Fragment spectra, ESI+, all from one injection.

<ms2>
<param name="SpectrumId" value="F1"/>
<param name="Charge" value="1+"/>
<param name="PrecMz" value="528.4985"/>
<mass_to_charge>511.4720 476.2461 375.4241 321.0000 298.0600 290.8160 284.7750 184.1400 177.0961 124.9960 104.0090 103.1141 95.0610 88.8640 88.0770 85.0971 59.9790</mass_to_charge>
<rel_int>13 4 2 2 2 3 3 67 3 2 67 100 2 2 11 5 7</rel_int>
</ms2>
Ion formula probably C32H66NO4+. Much of the strong signal is not assigned to this ion. RT = 48.8 min

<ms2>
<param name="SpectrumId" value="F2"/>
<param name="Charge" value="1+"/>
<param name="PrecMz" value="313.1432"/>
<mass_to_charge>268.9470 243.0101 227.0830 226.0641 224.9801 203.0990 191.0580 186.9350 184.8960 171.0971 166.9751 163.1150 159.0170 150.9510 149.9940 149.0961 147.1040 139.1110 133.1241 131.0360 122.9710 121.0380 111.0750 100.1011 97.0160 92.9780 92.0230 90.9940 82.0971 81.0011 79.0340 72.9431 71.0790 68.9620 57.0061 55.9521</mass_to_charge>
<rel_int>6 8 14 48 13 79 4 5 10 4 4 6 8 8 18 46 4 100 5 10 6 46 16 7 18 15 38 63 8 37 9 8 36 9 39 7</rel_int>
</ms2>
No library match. No formula scored well. RT = 48.8 min

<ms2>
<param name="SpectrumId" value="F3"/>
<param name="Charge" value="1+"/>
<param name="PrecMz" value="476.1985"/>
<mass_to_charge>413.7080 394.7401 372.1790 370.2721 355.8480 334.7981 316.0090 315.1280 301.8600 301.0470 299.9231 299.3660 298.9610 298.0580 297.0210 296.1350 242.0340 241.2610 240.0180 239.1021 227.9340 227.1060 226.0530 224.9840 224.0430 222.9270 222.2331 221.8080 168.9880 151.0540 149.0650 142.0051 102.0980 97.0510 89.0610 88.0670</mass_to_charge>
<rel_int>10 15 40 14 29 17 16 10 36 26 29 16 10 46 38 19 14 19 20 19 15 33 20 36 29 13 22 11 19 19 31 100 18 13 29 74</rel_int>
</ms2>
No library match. No formula scored well. Precursor loses C6H12O6 to 296.1350. RT = 48.8 min

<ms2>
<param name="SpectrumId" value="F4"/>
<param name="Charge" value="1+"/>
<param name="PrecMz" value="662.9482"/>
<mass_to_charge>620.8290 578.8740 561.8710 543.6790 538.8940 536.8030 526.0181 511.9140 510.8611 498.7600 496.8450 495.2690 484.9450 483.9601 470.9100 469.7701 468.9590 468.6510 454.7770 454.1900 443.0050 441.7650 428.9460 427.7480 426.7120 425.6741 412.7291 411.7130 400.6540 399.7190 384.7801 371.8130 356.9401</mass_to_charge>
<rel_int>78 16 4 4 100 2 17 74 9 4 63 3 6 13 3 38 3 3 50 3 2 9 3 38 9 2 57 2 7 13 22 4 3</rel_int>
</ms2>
Reads as inorganic or metal-containing ion. Confidence 0.65. RT = 48.8 min

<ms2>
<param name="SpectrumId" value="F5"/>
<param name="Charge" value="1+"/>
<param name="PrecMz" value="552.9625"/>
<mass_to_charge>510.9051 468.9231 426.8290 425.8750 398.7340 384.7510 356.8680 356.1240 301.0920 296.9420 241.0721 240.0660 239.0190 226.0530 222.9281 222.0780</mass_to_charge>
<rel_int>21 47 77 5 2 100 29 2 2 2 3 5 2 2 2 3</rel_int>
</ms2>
Reads as inorganic or metal-containing ion. Confidence 0.65. RT = 48.8 min

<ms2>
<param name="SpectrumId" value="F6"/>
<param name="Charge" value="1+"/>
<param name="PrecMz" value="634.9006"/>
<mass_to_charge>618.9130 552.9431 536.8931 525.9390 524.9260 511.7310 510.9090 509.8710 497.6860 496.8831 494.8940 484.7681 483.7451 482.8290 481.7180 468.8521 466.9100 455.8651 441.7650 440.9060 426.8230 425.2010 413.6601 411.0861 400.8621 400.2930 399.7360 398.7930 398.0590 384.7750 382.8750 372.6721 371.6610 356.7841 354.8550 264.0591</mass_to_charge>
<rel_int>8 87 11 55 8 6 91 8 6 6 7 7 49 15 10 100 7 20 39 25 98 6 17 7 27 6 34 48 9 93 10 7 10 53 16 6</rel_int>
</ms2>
Reads as inorganic or metal-containing ion. Confidence 0.65. RT = 48.8 min

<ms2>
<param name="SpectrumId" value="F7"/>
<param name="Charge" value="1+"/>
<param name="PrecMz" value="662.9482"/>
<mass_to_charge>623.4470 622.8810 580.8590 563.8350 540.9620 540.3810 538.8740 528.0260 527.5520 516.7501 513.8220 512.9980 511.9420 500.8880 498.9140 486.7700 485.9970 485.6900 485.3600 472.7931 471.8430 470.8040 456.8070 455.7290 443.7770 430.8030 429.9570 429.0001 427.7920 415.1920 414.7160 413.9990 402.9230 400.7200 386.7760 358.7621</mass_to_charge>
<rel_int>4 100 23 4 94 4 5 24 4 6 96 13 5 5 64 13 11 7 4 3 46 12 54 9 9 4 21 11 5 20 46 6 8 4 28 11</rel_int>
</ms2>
Reads as inorganic or metal-containing ion. Confidence 0.65. RT = 48.8 min

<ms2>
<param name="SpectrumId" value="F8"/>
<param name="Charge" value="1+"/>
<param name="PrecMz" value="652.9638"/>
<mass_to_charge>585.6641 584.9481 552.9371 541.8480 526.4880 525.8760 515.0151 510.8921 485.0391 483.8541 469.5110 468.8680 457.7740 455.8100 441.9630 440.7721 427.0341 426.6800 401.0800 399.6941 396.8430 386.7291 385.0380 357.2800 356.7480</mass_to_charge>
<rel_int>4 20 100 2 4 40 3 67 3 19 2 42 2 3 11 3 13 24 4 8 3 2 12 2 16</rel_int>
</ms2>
Reads as inorganic or metal-containing ion. Confidence 0.65. RT = 48.8 min

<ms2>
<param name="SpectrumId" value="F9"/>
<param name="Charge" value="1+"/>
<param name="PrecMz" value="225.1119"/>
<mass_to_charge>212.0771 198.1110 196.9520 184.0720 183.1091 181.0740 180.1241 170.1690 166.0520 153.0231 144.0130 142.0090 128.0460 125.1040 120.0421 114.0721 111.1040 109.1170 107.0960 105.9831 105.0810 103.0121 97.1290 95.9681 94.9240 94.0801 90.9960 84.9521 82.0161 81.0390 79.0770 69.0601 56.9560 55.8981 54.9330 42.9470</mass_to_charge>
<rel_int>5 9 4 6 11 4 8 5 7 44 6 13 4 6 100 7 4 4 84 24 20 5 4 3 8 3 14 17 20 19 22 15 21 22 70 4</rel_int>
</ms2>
Ion formula C12H17O4+; adduct and structure open. This scan alone may not settle the call. Much of the strong signal is not assigned to this ion. RT = 48.8 min

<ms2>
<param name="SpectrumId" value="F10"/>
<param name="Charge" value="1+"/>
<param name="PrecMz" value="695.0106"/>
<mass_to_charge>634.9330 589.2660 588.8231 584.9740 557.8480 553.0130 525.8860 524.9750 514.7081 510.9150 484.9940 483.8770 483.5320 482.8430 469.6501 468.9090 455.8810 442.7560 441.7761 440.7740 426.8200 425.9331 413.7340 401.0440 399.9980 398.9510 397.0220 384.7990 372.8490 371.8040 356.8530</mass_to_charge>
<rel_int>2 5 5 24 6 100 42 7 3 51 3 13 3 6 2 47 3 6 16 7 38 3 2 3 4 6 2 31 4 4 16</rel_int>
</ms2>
Reads as inorganic or metal-containing ion. Confidence 0.65. RT = 48.8 min

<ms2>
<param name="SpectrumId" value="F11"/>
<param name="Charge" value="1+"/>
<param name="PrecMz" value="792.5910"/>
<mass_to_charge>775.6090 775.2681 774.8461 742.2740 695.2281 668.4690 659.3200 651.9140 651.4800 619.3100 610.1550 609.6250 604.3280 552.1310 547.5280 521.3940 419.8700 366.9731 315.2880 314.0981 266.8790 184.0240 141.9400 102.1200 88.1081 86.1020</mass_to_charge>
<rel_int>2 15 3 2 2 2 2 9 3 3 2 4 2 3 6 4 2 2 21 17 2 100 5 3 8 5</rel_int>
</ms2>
Ion formula probably C46H83NO7P+. RT = 48.8 min

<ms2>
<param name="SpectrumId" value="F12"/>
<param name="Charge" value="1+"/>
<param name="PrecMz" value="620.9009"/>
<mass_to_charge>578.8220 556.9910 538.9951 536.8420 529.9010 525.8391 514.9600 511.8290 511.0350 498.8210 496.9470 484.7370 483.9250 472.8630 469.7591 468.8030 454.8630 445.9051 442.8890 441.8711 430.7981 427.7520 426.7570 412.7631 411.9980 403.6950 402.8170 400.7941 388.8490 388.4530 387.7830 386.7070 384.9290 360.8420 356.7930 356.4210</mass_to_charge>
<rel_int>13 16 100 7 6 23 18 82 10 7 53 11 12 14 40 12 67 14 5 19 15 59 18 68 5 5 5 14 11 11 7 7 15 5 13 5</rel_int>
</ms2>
Reads as inorganic or metal-containing ion. Confidence 0.65. RT = 48.8 min

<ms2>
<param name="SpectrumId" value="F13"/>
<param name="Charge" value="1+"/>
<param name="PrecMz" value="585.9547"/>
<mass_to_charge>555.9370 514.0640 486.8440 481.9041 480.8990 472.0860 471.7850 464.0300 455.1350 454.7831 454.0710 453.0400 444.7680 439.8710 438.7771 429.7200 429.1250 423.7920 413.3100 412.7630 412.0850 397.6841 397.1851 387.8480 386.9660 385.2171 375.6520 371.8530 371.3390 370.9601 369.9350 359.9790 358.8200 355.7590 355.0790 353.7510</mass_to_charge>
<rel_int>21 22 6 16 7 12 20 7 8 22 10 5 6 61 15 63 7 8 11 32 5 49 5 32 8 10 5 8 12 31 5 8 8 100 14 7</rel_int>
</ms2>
Reads as inorganic or metal-containing ion. Confidence 0.65. RT = 48.8 min

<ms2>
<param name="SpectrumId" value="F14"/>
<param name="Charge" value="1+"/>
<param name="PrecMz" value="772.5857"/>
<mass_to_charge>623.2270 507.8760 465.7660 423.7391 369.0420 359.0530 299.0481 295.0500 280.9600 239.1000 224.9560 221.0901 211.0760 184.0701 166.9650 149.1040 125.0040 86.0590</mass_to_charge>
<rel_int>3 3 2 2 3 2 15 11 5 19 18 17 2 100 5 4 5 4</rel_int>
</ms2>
Ion formula C43H83NO8P+; adduct and structure open. RT = 48.8 min

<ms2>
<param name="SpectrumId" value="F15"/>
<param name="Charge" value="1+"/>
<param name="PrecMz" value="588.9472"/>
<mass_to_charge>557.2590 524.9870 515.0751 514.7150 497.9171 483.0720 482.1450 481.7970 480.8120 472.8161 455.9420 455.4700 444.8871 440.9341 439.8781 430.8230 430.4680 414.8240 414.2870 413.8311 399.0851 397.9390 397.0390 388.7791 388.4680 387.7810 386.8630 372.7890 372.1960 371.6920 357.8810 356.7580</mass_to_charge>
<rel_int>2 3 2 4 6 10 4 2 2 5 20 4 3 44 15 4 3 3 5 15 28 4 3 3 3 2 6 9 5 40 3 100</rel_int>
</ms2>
Reads as inorganic or metal-containing ion. Confidence 0.65. RT = 48.8 min

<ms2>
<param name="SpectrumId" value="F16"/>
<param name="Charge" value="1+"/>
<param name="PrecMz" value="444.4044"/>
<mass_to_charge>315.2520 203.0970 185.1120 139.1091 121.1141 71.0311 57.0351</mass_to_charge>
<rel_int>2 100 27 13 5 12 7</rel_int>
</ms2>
Ion formula C26H54NO4+; adduct and structure open. This scan alone may not settle the call. Much of the strong signal is not assigned to this ion. RT = 48.8 min

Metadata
Source: Homo sapiens
Mass spectrometer: Orbitrap Eclipse
Method: MS/MS in quadrupole linear ion trap
Material: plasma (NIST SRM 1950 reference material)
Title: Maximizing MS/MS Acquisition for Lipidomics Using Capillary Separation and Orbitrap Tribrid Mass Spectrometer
Keywords: lipidomics, nanoLC, tribrid instrument
